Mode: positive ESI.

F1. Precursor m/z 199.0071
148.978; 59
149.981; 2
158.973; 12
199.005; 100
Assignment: Likely inorganic or metal-containing ion. (p = 0.80). Observed at 1008 s.

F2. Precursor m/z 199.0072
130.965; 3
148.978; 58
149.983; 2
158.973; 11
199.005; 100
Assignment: Likely inorganic or metal-containing ion. (p = 0.80). Observed at 1007 s.

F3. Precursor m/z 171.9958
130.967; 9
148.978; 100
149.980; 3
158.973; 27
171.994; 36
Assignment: Likely inorganic or metal-containing ion. (p = 0.80). Observed at 1008 s.

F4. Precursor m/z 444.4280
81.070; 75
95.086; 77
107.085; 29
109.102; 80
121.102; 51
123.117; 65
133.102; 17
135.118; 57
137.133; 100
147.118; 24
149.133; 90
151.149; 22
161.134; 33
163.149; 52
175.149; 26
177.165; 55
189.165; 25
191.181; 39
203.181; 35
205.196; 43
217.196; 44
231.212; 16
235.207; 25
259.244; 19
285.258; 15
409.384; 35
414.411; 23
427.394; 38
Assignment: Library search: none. Formula: undetermined. By mass alone: 163.149 C12H19+, 151.149 C11H19+, 149.133 C11H17+, 137.133 C10H17+, 135.118 C10H15+, 123.117 C9H15+, 121.102 C9H13+, 109.102 C8H13+, 95.086 C7H11+. Observed at 1016 s.

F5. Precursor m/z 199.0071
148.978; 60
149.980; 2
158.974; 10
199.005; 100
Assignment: Likely inorganic or metal-containing ion. (p = 0.80). Observed at 1006 s.

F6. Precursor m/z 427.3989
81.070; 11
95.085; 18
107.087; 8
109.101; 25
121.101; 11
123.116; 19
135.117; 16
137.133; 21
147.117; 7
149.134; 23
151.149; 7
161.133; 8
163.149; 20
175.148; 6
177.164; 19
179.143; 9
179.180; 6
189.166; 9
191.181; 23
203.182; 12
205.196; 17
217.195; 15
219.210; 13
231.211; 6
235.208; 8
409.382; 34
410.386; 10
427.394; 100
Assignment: Ion C30H51O+, likely [M+H]+ of C30H50O; structure open. Class: Prenol lipids. (p = 0.74). Observed at 1017 s.
Peaks: 81.070 C6H9+; 95.085 C7H11+; 107.087 C8H11+; 109.101 C8H13+; 121.101 C9H13+; 123.116 C9H15+; 135.117 C10H15+; 137.133 C10H17+; 147.117 C11H15+; 149.134 C11H17+; 151.149 C11H19+; 161.133 C12H17+; 163.149 C12H19+; 175.148 C13H19+; 177.164 C13H21+; 179.143 C12H19O+; 179.180 C13H23+; 191.181 C14H23+; 205.196 C15H25+; 217.195 C16H25+; 219.210 C16H27+; 231.211 C17H27+; 409.382 C30H49+; 427.394 C30H51O+ precursor

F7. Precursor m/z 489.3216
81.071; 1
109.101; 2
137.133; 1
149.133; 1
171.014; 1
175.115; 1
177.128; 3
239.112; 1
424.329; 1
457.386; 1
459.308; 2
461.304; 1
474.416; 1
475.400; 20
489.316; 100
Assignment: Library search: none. Formula: undetermined. Losses from the precursor: CH2O to 459.308. By mass alone: 137.133 C10H17+. Observed at 1015 s.

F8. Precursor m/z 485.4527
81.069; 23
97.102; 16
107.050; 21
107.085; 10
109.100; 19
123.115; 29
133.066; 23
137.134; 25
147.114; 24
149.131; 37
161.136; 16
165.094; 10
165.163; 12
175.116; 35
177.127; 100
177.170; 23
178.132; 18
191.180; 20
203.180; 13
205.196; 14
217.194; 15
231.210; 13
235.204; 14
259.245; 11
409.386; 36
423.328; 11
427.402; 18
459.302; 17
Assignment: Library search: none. Formula: undetermined. By mass alone: 137.134 C10H17+, 97.102 C7H13+. Observed at 1018 s.

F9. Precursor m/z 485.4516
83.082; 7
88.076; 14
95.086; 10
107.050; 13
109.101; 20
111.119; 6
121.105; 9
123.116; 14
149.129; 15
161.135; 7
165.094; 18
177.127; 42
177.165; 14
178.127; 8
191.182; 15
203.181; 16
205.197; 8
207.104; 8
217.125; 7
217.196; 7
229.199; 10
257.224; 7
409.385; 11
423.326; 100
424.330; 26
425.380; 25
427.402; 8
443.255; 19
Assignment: Tentative composition C32H57N2O+. Another ion of the same compound would help confirm this. Some main peaks are unassigned, so the spectrum may be mixed. Observed at 1011 s.

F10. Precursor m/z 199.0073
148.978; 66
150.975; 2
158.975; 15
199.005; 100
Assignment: Likely inorganic or metal-containing ion. (p = 0.80). Observed at 1006 s.

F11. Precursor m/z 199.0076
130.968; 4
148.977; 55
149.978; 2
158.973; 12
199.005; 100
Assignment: Likely inorganic or metal-containing ion. (p = 0.80). Observed at 1009 s.

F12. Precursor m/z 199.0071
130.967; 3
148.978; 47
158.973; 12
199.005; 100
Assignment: Likely inorganic or metal-containing ion. (p = 0.80). Observed at 1004 s.

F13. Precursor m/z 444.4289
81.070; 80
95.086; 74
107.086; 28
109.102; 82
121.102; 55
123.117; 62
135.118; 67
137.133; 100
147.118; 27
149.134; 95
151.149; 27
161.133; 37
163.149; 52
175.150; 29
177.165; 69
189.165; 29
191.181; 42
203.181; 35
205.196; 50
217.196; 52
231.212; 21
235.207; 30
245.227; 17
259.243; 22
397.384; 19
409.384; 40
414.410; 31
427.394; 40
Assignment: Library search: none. Formula: undetermined. By mass alone: 163.149 C12H19+, 151.149 C11H19+, 149.134 C11H17+, 137.133 C10H17+, 135.118 C10H15+, 123.117 C9H15+, 121.102 C9H13+, 109.102 C8H13+, 107.086 C8H11+, 81.070 C6H9+. Observed at 1017 s.

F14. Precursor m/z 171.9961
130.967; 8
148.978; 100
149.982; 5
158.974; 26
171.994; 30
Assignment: Likely inorganic or metal-containing ion. (p = 0.80). Observed at 1010 s.

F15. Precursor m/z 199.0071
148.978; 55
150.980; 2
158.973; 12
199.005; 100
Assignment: Likely inorganic or metal-containing ion. (p = 0.80). Observed at 1019 s.

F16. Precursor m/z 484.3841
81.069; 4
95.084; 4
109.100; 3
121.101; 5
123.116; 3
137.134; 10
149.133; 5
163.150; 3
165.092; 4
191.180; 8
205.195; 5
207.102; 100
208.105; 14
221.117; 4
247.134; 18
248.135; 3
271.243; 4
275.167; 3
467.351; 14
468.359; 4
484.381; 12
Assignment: Tentatively CC(=O)Oc1c(C)c(C)c2c(c1C)CCC(C)(CCC=C(C)CCC=C(C)CCC=C(C)C)O2 or a related isomer (C31H46O3, [M+NH4]+). Class: Prenol lipids. (p = 0.52). Observed at 1005 s.
Possible structures for C31H46O3 [M+NH4]+ (probability): CC(=O)Oc1c(C)c(C)c2c(c1C)CCC(C)(CCC=C(C)CCC=C(C)CCC=C(C)C)O2 48%; CC(=O)Oc1c(C)c(C)c(O)c(CC=C(C)CCC=C(C)CCC=C(C)CCC=C(C)C)c1C 5%; CC(C)=CCCC(C)=CCCC(C)=CCCC1(C)CCc2cc(OC(=O)C(C)C)cc(C)c2O1 3%; other 44%
Peaks: 121.101 C9H13+; 137.134 C10H17+; 149.133 C11H17+; 191.180 C14H23+; 205.195 C15H25+; 207.102 C12H15O3+; 247.134 C15H19O3+; 467.351 C31H47O3+; 484.381 C31H50NO3+ precursor

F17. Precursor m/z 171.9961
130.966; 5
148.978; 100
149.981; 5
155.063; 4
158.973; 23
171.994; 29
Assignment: Likely inorganic or metal-containing ion. (p = 0.80). Observed at 1017 s.

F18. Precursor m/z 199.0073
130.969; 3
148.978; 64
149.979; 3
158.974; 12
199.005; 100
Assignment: Likely inorganic or metal-containing ion. (p = 0.80). Observed at 1004 s.

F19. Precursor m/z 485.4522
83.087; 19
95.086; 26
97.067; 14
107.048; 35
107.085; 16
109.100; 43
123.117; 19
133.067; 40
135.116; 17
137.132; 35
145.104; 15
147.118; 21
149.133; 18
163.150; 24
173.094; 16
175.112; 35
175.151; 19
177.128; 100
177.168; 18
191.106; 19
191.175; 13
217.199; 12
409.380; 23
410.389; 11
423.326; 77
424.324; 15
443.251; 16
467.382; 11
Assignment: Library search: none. Formula: undetermined. By mass alone: 149.133 C11H17+, 95.086 C7H11+, 83.087 C6H11+. Observed at 1016 s.

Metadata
Acquired on: Maxis II q-TOF
Preparation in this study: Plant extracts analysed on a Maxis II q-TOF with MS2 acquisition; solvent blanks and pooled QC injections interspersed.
Run type: pooled QC
Study: Various plant parts
Repository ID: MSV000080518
